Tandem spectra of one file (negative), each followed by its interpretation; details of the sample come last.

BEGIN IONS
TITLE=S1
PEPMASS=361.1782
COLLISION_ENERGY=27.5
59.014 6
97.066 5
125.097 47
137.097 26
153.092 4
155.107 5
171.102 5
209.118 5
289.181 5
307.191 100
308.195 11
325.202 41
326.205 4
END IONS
Best ion formula, uncertain: C18H30ClO5-.
Peak assignments: 325.202 C18H29O5- (HCl lost); 289.181 C18H25O3- (H5ClO2 lost); 155.107 C9H15O2-; 137.097 C9H13O-; 125.097 C8H13O-; 97.066 C6H9O-; 59.014 C2H3O2-

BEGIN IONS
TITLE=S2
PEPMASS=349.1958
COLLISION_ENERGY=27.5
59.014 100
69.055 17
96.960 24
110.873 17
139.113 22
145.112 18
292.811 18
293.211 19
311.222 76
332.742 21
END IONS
Fragments with one fitting formula: 139.113 C9H15O-, 59.014 C2H3O2-.

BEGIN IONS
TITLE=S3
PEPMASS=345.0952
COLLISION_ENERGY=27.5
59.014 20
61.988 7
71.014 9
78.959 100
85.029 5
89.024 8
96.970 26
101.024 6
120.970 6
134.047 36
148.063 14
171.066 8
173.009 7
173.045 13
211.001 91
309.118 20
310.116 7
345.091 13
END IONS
Neutral losses: HCl to 309.118. Fragments with one fitting formula: 148.063 C6H6N5-, 134.047 C5H4N5-, 101.024 C4H5O3-, 89.024 C3H5O3-, 85.029 C4H5O2-, 71.014 C3H3O2-, 59.014 C2H3O2-. Possible markers: 134.047 (deprotonated adenine).

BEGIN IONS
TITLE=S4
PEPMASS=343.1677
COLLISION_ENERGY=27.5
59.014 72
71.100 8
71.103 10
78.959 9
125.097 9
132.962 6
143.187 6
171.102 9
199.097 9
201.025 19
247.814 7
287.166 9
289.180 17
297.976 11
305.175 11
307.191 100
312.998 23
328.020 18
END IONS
Neutral losses: HCl to 307.191. Fragments with one fitting formula: 125.097 C8H13O-, 59.014 C2H3O2-.

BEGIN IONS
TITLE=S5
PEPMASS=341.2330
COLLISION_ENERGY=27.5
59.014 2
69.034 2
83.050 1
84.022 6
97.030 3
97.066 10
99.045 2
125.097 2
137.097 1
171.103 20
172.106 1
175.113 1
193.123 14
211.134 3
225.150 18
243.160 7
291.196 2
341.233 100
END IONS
Tentatively the lipid FA 18:2;O3 methyl ester (C19H34O5, [M-H]-).
Peak assignments: 341.233 C19H33O5- precursor; 243.160 C13H23O4- (C6H10O lost); 225.150 C13H21O3- (C6H12O2 lost); 211.134 C12H19O3- (C7H14O2 lost); 193.123 C12H17O2- (C7H16O3 lost); 175.113 C12H15O- (C7H18O4 lost); 171.103 C9H15O3- (C10H18O2 lost); 137.097 C9H13O-; 125.097 C8H13O-; 99.045 C5H7O2-; 97.066 C6H9O-; 97.030 C5H5O2-; 83.050 C5H7O-; 69.034 C4H5O-; 59.014 C2H3O2-

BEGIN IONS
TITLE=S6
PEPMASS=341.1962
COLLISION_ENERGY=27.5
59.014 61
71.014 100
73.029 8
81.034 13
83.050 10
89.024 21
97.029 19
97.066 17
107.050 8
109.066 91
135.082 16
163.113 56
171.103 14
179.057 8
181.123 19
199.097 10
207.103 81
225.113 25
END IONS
Likely formula C18H30O6 ([M-H]-, ion C18H29O6-).
Peak assignments: 207.103 C12H15O3- (C6H14O3 lost); 199.097 C10H15O4- (C8H14O2 lost); 179.057 C6H11O6- (C12H18 lost); 171.103 C9H15O3- (C9H14O3 lost); 163.113 C11H15O- (C7H14O5 lost); 135.082 C9H11O-; 109.066 C7H9O-; 107.050 C7H7O-; 97.066 C6H9O-; 97.029 C5H5O2-; 89.024 C3H5O3-; 83.050 C5H7O-; 81.034 C5H5O-; 73.029 C3H5O2-; 71.014 C3H3O2-; 59.014 C2H3O2-

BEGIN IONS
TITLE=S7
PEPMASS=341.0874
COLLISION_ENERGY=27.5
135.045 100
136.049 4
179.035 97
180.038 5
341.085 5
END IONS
[M-H]- of C15H18O9; probably Caffeic acid 3-glucoside, O=C(O)C=Cc1ccc(O)c(OC2OC(CO)C(O)C(O)C2O)c1 or a near isomer. Class: Organooxygen compounds.
Candidates for C15H18O9 [M-H]-, with the chance of each: Glucocaffeic acid, O=C(O)C=Cc1ccc(OC2OC(CO)C(O)C(O)C2O)c(O)c1 0.10; Caffeic acid hexoside, O=C(C=Cc1ccc(O)c(O)c1)OC1OC(CO)C(O)C(O)C1O 0.10; Caffeic acid 3-glucoside, O=C(O)C=Cc1ccc(O)c(OC2OC(CO)C(O)C(O)C2O)c1 0.06; none of these 0.74
Peak assignments: 341.085 C15H17O9- precursor; 179.035 C9H7O4- (C6H10O5 lost); 135.045 C8H7O2-

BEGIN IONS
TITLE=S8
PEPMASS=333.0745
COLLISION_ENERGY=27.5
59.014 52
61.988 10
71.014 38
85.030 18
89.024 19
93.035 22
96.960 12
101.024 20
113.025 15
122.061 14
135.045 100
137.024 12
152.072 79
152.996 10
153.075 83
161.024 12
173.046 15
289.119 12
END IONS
Best ion formula, uncertain: C14H18ClO7-.
Peak assignments: 173.046 C7H9O5- (C7H9ClO2 lost); 161.024 C9H5O3- (C5H13ClO4 lost); 152.996 C4H6ClO4- (C10H12O3 lost); 137.024 C7H5O3- (C7H13ClO4 lost); 135.045 C8H7O2- (C6H11ClO5 lost); 113.025 C5H5O3-; 101.024 C4H5O3-; 93.035 C6H5O-; 89.024 C3H5O3-; 85.030 C4H5O2-; 71.014 C3H3O2-; 59.014 C2H3O2-

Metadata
Organism listed for the study: Calystegia hederacea
Acquired on: Q Exactive
Project: Reference metabolome of Calystegia hederacea, several tissues, redundant spectra removed
